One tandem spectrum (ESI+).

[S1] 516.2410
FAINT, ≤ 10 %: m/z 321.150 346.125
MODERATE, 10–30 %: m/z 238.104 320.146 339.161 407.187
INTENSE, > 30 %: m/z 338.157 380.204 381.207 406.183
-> Ion formula probably C31H32FN2O4+. The selected precursor is its M+1 isotope peak. tR 8.1 min.

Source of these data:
The study covers: Homo sapiens, Rattus norvegicus
MS platform: maXis
Preparation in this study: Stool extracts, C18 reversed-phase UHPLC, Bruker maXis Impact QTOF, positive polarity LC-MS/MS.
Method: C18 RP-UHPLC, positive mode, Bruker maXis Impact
Material: stool
Title: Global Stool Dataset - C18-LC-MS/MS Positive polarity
